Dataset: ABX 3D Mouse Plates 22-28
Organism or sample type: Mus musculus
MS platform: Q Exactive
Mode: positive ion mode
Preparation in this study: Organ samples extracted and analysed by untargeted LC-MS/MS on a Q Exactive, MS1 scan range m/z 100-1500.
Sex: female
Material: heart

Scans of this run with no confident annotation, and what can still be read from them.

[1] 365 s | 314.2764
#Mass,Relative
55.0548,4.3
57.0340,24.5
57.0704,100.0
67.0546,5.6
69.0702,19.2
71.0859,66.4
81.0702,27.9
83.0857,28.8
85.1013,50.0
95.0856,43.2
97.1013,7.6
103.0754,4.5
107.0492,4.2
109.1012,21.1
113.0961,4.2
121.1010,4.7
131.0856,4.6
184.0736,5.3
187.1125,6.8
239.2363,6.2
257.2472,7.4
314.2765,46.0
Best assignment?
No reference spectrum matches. No confident formula. Low-mass fragments fit 109.1012 C8H13+, 97.1013 C7H13+, 95.0856 C7H11+, 85.1013 C6H13+, 83.0857 C6H11+, 81.0702 C6H9+, 71.0859 C5H11+, 69.0702 C5H9+, 67.0546 C5H7+, 57.0704 C4H9+, 57.0340 C3H5O+.

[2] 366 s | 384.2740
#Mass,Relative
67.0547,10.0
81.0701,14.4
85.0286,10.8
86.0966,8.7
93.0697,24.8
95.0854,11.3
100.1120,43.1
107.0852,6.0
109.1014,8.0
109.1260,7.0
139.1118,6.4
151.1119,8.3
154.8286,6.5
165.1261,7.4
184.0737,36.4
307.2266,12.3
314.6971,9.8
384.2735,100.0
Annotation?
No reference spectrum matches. No confident formula. Low-mass fragments fit 151.1119 C10H15O+, 139.1118 C9H15O+, 109.1014 C8H13+, 107.0852 C8H11+, 100.1120 C6H14N+, 95.0854 C7H11+, 93.0697 C7H9+, 86.0966 C5H12N+, 85.0286 C4H5O2+, 81.0701 C6H9+, 67.0547 C5H7+.

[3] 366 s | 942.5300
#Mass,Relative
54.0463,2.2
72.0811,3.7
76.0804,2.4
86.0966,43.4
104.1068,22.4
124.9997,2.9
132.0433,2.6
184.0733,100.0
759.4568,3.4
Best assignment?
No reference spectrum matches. No confident formula. Low-mass fragments fit 104.1068 C5H14NO+, 86.0966 C5H12N+. Possible markers: 104.1068 (choline).

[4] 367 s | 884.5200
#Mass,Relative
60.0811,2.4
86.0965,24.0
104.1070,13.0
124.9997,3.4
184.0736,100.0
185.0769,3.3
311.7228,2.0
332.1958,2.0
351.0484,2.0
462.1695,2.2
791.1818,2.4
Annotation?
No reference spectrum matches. No confident formula. Low-mass fragments fit 104.1070 C5H14NO+, 86.0965 C5H12N+.

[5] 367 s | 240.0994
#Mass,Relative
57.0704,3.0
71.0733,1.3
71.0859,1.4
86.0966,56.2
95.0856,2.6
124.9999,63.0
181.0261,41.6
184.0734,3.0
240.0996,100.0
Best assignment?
[M]+ of C8H19NO5P; a weak lead is C[N+](C)(C)CCOP(=O)(O)OCCC=O or something close to it. Likely class: Organic phosphoric acids and derivatives.
Peak assignments: 57.0704 = C4H9+; 86.0966 = C5H12N+; 95.0856 = C7H11+; 124.9999 = C2H6O4P+; 181.0261 = C5H10O5P+; 184.0734 = C5H15NO4P+; 240.0996 = precursor
Candidates, with the chance of each: Glycero-3-phosphocholine, C[N+](C)(C)CCOP(=O)([O-])OCC(O)CO as [M+H-H2O]+ (30%); C[N+](C)(C)CCOP(=O)(O)OCCC=O as [M]+ (21%); C[N+](C)(C)CCOP(=O)([O-])OCC1CO1 as [M+H]+ (6%); 2-oxopropyl 2-(trimethylazaniumyl)ethyl phosphate, CC(=O)COP(=O)([O-])OCC[N+](C)(C)C as [M]+ (6%); none of these (37%)

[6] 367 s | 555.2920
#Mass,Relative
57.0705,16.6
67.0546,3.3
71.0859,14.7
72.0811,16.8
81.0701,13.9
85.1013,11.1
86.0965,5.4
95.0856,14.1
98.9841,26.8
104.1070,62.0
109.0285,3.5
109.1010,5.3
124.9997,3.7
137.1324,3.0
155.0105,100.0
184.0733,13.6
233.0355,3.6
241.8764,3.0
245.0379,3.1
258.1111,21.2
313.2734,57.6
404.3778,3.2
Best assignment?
Likely the lipid LPI 16:0 (C25H49O12P, [M+H-H2O]+).
Peak assignments: 57.0705 = C4H9+; 71.0859 = C5H11+; 81.0701 = C6H9+; 85.1013 = C6H13+; 95.0856 = C7H11+; 98.9841 = H4O4P+; 109.1010 = C8H13+; 155.0105 = C3H8O5P+; 184.0733 = C9H12O4+•; 313.2734 = C19H37O3+

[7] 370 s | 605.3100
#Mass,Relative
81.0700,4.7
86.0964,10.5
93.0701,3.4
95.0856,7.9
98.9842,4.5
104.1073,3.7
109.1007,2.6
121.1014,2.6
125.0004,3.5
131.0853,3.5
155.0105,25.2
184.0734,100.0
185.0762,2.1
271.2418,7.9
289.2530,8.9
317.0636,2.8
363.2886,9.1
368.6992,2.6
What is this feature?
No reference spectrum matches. No confident formula. Low-mass fragments fit 95.0856 C7H11+, 86.0964 C5H12N+.

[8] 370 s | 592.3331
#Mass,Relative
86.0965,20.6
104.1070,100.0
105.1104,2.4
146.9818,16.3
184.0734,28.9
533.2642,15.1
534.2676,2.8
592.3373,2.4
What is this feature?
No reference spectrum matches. No confident formula. Low-mass fragments fit 104.1070 C5H14NO+, 86.0965 C5H12N+. Possible markers: 104.1070 (choline).
